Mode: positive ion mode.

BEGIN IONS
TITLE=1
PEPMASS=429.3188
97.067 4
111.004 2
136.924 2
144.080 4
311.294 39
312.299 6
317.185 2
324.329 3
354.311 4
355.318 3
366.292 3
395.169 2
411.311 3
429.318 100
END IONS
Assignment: Best ion formula, uncertain: C24H45O6+. Eluted at 7.6 min.
Peak assignments: 311.294 C20H39O2+ | 355.318 C22H43O3+ | 429.318 precursor

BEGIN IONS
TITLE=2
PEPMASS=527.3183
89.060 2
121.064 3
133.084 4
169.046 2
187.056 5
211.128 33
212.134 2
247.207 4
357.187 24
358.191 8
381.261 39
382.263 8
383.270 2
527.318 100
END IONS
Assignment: Likely Rha-C10-C10, CCCCCCCC(CC(=O)O)OC(=O)CC(CCCCCCC)OC1OC(C)C(O)C(O)C1O or a close isomer (C26H48O9, [M+Na]+). Eluted at 7.3 min.
Peak assignments: 89.060 C4H9O2+ | 121.064 C8H9O+ | 133.084 C6H13O3+ | 169.046 C6H10NaO4+ | 187.056 C6H12NaO5+ | 211.128 C10H20NaO3+ | 527.318 precursor
Structure candidates for C26H48O9 [M+Na]+, most likely first: Rha-C10-C10, CCCCCCCC(CC(=O)O)OC(=O)CC(CCCCCCC)OC1OC(C)C(O)C(O)C1O, p=0.80 | other, p=0.20

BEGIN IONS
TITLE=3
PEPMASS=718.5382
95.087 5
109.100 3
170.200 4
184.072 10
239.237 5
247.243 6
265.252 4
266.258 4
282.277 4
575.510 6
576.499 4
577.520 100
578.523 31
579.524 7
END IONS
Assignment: The ion is C39H77NO8P+. This scan alone may not settle the call. Eluted at 8.3 min.

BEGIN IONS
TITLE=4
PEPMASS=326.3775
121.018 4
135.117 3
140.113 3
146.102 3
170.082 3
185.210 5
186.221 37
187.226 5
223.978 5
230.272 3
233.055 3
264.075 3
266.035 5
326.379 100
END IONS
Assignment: [M]+ of C22H48N; a weak lead is Didecyl-dimethylammonium, CCCCCCCCCC[N+](C)(C)CCCCCCCCCC or something close to it. Likely class: Organonitrogen compounds. Eluted at 7.7 min.
Peak assignments: 186.221 C12H28N+ | 326.379 precursor
Structure candidates for C22H48N [M]+, most likely first: Didecyl-dimethylammonium, CCCCCCCCCC[N+](C)(C)CCCCCCCCCC, p=0.56 | other, p=0.44

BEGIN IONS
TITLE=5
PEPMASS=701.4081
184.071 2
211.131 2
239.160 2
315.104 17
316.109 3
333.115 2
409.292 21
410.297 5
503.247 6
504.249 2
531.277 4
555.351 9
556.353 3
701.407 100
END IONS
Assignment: [M+Na]+ of C34H62O13; a weak lead is CCCCCCCCCC(CC(=O)O)OC(=O)CC(CCCCCCC)OC1OC(C)C(O)C(O)C1OC1OC(C)C(O)C(O)C1O or something close to it. Likely class: Fatty Acyls. Eluted at 7.4 min.
Peak assignments: 184.071 C9H12O4+• | 239.160 C12H24NaO3+ | 503.247 C24H39O11+ | 701.407 precursor
Structure candidates for C34H62O13 [M+Na]+, most likely first: CCCCCCCCCC(CC(=O)O)OC(=O)CC(CCCCCCC)OC1OC(C)C(O)C(O)C1OC1OC(C)C(O)C(O)C1O, p=0.38 | other, p=0.62

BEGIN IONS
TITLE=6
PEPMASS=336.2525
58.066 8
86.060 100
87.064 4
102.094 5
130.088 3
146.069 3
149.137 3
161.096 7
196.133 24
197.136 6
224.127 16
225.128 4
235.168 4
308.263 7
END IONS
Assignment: C20H34NO3+; most likely C20H33NO3 as [M+H]+. No structure assigned. This scan alone may not settle the call. Eluted at 7.0 min.
Peak assignments: 86.060 C4H8NO+ | 161.096 C11H13O+ | 196.133 C11H18NO2+ | 224.127 C12H18NO3+

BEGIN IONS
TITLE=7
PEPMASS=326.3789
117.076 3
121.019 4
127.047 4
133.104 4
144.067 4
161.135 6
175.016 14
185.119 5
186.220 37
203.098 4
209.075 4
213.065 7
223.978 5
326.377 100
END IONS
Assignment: The ion is C22H48N+. This scan alone may not settle the call. Eluted at 8.0 min.

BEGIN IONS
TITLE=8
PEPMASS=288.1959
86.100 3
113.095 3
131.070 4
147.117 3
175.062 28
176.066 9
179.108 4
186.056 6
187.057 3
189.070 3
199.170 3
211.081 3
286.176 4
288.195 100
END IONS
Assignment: The ion is C18H26NO2+. This scan alone may not settle the call. Eluted at 7.9 min.

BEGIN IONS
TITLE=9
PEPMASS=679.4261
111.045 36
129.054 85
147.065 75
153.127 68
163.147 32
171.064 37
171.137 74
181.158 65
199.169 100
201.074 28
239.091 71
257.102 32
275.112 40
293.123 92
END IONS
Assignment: [M+H]+ of C34H62O13; a weak lead is CCCCCCCCCC(CC(=O)OC(CCCCCCC)CC(=O)O)OC1OC(C)C(O)C(O)C1OC1OC(C)C(O)C(O)C1O or something close to it. Eluted at 7.5 min.
Peak assignments: 129.054 C6H9O3+ | 147.065 C6H11O4+ | 153.127 C10H17O+ | 163.147 C12H19+ | 171.064 C8H11O4+ | 171.137 C10H19O2+ | 181.158 C12H21O+ | 199.169 C12H23O2+ | 201.074 C9H13O5+ | 239.091 C12H15O5+ | 257.102 C12H17O6+ | 275.112 C12H19O7+ | 293.123 C12H21O8+
Structure candidates for C34H62O13 [M+H]+, most likely first: CCCCCCCCCC(CC(=O)OC(CCCCCCC)CC(=O)O)OC1OC(C)C(O)C(O)C1OC1OC(C)C(O)C(O)C1O, p=0.18 | CCCCCCCCCC(CC(=O)O)OC(=O)CC(CCCCCCC)OC1OC(C)C(O)C(O)C1OC1OC(C)C(O)C(O)C1O, p=0.14 | other, p=0.68

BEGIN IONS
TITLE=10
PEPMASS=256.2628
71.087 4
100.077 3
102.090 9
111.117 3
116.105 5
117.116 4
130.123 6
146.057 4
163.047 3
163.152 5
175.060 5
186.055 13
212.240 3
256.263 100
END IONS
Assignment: C16H34NO+; most likely C16H33NO as [M+H]+. No structure assigned. Eluted at 8.3 min.

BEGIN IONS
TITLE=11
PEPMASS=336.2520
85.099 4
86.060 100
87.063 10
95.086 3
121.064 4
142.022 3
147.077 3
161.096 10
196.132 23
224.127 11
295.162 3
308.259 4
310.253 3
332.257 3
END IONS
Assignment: C20H34NO3+; most likely C20H33NO3 as [M+H]+. No structure assigned. Eluted at 7.1 min.
Peak assignments: 86.060 C4H8NO+ | 121.064 C8H9O+ | 161.096 C11H13O+ | 196.132 C11H18NO2+ | 224.127 C12H18NO3+
Structure candidates for C20H33NO3 [M+H]+, most likely first: CN(C=O)CCOCCOc1ccc(C(C)(C)CC(C)(C)C)cc1 (in silico), p=0.15 | other, p=0.85

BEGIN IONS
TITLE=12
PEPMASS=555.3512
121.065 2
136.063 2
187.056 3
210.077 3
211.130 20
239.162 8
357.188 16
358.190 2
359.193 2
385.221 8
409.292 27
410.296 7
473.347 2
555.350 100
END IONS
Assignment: [M+Na]+ of C28H52O9; a weak lead is CCCCCCCCCC(CC(=O)O)OC(=O)CC(CCCCCCC)OC1OC(C)C(O)C(O)C1O or something close to it. Likely class: Fatty Acyls. Eluted at 8.0 min.
Peak assignments: 121.065 C8H9O+ | 187.056 C6H12NaO5+ | 385.221 C20H33O7+ | 473.347 C26H49O7+ | 555.350 precursor
Structure candidates for C28H52O9 [M+Na]+, most likely first: CCCCCCCCCC(CC(=O)O)OC(=O)CC(CCCCCCC)OC1OC(C)C(O)C(O)C1O, p=0.40 | CCCCCCCCCC(CC(=O)OC(CCCCCCC)CC(=O)O)OC1OC(C)C(O)C(O)C1O, p=0.15 | other, p=0.45

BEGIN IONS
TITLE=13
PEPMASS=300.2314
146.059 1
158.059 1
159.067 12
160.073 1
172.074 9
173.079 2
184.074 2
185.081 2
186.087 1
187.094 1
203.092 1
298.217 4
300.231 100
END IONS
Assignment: [M+H]+ of C20H29NO; a weak lead is 2-Undecyl-4(1H)-quinolinone, CCCCCCCCCCCc1cc(=O)c2ccccc2[nH]1 or something close to it. Likely class: Quinolines and derivatives. Eluted at 7.2 min.
Peak assignments: 146.059 C9H8NO+ | 158.059 C10H8NO+ | 159.067 C10H9NO+• | 172.074 C11H10NO+ | 300.231 precursor
Structure candidates for C20H29NO [M+H]+, most likely first: 2-Undecyl-4(1H)-quinolinone, CCCCCCCCCCCc1cc(=O)c2ccccc2[nH]1, p=0.68 | other, p=0.32

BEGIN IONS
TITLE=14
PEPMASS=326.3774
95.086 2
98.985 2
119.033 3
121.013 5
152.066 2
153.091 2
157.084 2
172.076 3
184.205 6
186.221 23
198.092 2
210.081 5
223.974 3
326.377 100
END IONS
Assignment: Likely Didecyl-dimethylammonium, CCCCCCCCCC[N+](C)(C)CCCCCCCCCC or a close isomer (C22H48N, [M]+). Likely class: Organonitrogen compounds. Eluted at 7.6 min.
Peak assignments: 184.205 C12H26N+ | 186.221 C12H28N+ | 326.377 precursor
Structure candidates for C22H48N [M]+, most likely first: Didecyl-dimethylammonium, CCCCCCCCCC[N+](C)(C)CCCCCCCCCC, p=0.33 | other, p=0.67

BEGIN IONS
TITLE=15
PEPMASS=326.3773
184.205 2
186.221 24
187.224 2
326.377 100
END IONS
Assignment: Likely Didecyl-dimethylammonium, CCCCCCCCCC[N+](C)(C)CCCCCCCCCC or a close isomer (C22H48N, [M]+). Likely class: Organonitrogen compounds. Eluted at 7.3 min.
Peak assignments: 184.205 C12H26N+ | 186.221 C12H28N+ | 326.377 precursor
Structure candidates for C22H48N [M]+, most likely first: Didecyl-dimethylammonium, CCCCCCCCCC[N+](C)(C)CCCCCCCCCC, p=0.81 | other, p=0.19

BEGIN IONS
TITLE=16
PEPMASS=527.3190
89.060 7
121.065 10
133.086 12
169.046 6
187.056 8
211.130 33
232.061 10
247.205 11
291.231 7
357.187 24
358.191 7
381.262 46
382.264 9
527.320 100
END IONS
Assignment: Likely Rha-C10-C10, CCCCCCCC(CC(=O)O)OC(=O)CC(CCCCCCC)OC1OC(C)C(O)C(O)C1O or a close isomer (C26H48O9, [M+Na]+). Likely class: Fatty Acyls. This scan alone may not settle the call. Eluted at 7.3 min.
Peak assignments: 89.060 C4H9O2+ | 121.065 C8H9O+ | 133.086 C6H13O3+ | 169.046 C6H10NaO4+ | 187.056 C6H12NaO5+ | 211.130 C10H20NaO3+ | 247.205 C17H27O+ | 291.231 C19H31O2+ | 381.262 C22H37O5+ | 527.320 precursor
Structure candidates for C26H48O9 [M+Na]+, most likely first: Rha-C10-C10, CCCCCCCC(CC(=O)O)OC(=O)CC(CCCCCCC)OC1OC(C)C(O)C(O)C1O, p=0.75 | other, p=0.25

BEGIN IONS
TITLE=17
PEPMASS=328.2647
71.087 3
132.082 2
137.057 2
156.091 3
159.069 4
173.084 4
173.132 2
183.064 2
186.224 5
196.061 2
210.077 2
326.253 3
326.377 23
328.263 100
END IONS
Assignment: Best ion formula, uncertain: C22H34NO+. This scan alone may not settle the call. Eluted at 8.1 min.

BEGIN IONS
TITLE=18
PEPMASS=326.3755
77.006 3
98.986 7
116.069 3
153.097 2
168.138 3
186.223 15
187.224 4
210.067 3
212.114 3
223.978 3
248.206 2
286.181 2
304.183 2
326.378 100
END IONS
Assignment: Best ion formula, uncertain: C22H48N+. Eluted at 7.9 min.

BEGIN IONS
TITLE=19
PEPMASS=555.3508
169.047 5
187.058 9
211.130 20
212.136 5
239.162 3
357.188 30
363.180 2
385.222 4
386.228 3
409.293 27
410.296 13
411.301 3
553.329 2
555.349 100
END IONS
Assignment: [M+Na]+ of C28H52O9; a weak lead is CCCCCCCCCC(CC(=O)O)OC(=O)CC(CCCCCCC)OC1OC(C)C(O)C(O)C1O or something close to it. Likely class: Fatty Acyls. Eluted at 8.1 min.
Peak assignments: 169.047 C6H10NaO4+ | 187.058 C8H11O5+ | 211.130 C10H20NaO3+ | 239.162 C14H23O3+ | 385.222 C20H33O7+ | 555.349 precursor
Structure candidates for C28H52O9 [M+Na]+, most likely first: CCCCCCCCCC(CC(=O)O)OC(=O)CC(CCCCCCC)OC1OC(C)C(O)C(O)C1O, p=0.40 | CCCCCCCCCC(CC(=O)OC(CCCCCCC)CC(=O)O)OC1OC(C)C(O)C(O)C1O, p=0.15 | other, p=0.45

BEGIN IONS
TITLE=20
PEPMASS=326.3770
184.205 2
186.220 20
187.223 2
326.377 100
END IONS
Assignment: Likely Didecyl-dimethylammonium, CCCCCCCCCC[N+](C)(C)CCCCCCCCCC or a close isomer (C22H48N, [M]+). Eluted at 7.0 min.
Peak assignments: 184.205 C12H26N+ | 186.220 C12H28N+ | 326.377 precursor
Structure candidates for C22H48N [M]+, most likely first: Didecyl-dimethylammonium, CCCCCCCCCC[N+](C)(C)CCCCCCCCCC, p=0.81 | other, p=0.19

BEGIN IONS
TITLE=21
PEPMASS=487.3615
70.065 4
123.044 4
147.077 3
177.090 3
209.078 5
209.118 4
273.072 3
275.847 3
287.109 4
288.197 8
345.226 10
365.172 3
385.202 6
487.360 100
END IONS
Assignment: Low-mass fragments fit 123.044 C7H7O2+, 70.065 C4H8N+. No formula scored well. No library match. Eluted at 8.0 min.

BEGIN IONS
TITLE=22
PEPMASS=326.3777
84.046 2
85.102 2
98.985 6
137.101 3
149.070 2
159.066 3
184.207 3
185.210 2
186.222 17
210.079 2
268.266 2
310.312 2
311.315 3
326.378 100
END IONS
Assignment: [M]+ of C22H48N; a weak lead is Didecyl-dimethylammonium, CCCCCCCCCC[N+](C)(C)CCCCCCCCCC or something close to it. Eluted at 7.6 min.

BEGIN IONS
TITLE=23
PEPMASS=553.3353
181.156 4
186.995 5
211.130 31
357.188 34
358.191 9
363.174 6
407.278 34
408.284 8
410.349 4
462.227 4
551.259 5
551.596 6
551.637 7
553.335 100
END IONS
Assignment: Best ion formula, uncertain: C30H49O9+. Eluted at 7.8 min.

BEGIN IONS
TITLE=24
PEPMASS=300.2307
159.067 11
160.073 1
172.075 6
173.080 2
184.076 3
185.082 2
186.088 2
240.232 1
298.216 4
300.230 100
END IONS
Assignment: [M+H]+ of C20H29NO; a weak lead is 2-Undecyl-4(1H)-quinolinone, CCCCCCCCCCCc1cc(=O)c2ccccc2[nH]1 or something close to it. Likely class: Quinolines and derivatives. Eluted at 7.2 min.
Peak assignments: 159.067 C10H9NO+• | 172.075 C11H10NO+ | 300.230 precursor
Structure candidates for C20H29NO [M+H]+, most likely first: 2-Undecyl-4(1H)-quinolinone, CCCCCCCCCCCc1cc(=O)c2ccccc2[nH]1, p=0.68 | other, p=0.32

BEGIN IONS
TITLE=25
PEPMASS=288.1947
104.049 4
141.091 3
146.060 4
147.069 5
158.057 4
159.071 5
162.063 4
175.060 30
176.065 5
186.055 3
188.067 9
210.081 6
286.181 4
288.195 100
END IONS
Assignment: The ion is C18H26NO2+. This scan alone may not settle the call. Eluted at 7.9 min.

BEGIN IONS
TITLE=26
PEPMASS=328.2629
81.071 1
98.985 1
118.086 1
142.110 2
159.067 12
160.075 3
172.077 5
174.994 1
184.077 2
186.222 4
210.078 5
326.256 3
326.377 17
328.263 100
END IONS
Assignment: Best ion formula, uncertain: C22H34NO+. This scan alone may not settle the call. Eluted at 8.2 min.

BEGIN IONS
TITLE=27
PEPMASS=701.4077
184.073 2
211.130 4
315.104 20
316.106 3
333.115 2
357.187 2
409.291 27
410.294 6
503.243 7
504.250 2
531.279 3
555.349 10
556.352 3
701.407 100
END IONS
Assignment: [M+Na]+ of C34H62O13; a weak lead is CCCCCCCCCC(CC(=O)O)OC(=O)CC(CCCCCCC)OC1OC(C)C(O)C(O)C1OC1OC(C)C(O)C(O)C1O or something close to it. Eluted at 7.4 min.
Peak assignments: 211.130 C10H20NaO3+ | 531.279 C26H43O11+ | 701.407 precursor
Structure candidates for C34H62O13 [M+Na]+, most likely first: CCCCCCCCCC(CC(=O)O)OC(=O)CC(CCCCCCC)OC1OC(C)C(O)C(O)C1OC1OC(C)C(O)C(O)C1O, p=0.38 | other, p=0.62

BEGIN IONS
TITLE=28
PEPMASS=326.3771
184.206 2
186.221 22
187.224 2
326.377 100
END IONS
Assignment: Likely Didecyl-dimethylammonium, CCCCCCCCCC[N+](C)(C)CCCCCCCCCC or a close isomer (C22H48N, [M]+). Likely class: Organonitrogen compounds. Eluted at 7.3 min.
Peak assignments: 184.206 C12H26N+ | 186.221 C12H28N+ | 326.377 precursor
Structure candidates for C22H48N [M]+, most likely first: Didecyl-dimethylammonium, CCCCCCCCCC[N+](C)(C)CCCCCCCCCC, p=0.81 | other, p=0.19

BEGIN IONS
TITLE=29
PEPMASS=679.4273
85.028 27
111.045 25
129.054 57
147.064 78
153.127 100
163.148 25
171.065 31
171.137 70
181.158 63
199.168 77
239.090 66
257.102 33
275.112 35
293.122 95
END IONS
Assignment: [M+H]+ of C34H62O13; a weak lead is CCCCCCCCCC(CC(=O)OC(CCCCCCC)CC(=O)O)OC1OC(C)C(O)C(O)C1OC1OC(C)C(O)C(O)C1O or something close to it. Likely class: Fatty Acyls. Eluted at 7.5 min.
Peak assignments: 85.028 C4H5O2+ | 129.054 C6H9O3+ | 147.064 C6H11O4+ | 153.127 C10H17O+ | 163.148 C12H19+ | 171.065 C8H11O4+ | 171.137 C10H19O2+ | 181.158 C12H21O+ | 199.168 C12H23O2+ | 239.090 C12H15O5+ | 257.102 C12H17O6+ | 275.112 C12H19O7+ | 293.122 C12H21O8+
Structure candidates for C34H62O13 [M+H]+, most likely first: CCCCCCCCCC(CC(=O)OC(CCCCCCC)CC(=O)O)OC1OC(C)C(O)C(O)C1OC1OC(C)C(O)C(O)C1O, p=0.18 | CCCCCCCCCC(CC(=O)O)OC(=O)CC(CCCCCCC)OC1OC(C)C(O)C(O)C1OC1OC(C)C(O)C(O)C1O, p=0.14 | other, p=0.68

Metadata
Organism: Pseudomonas aeruginosa
Instrument: impact
Preparation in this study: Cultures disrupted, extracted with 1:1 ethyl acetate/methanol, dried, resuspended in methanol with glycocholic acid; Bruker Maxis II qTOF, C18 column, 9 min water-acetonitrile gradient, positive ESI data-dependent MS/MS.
Sample: strain: PAO1; time: 72 h; medium: SDSU artificial sputum medium; setting: static 24-well plate, 37 C; porcine gastric mucin % w/v: 2
Project: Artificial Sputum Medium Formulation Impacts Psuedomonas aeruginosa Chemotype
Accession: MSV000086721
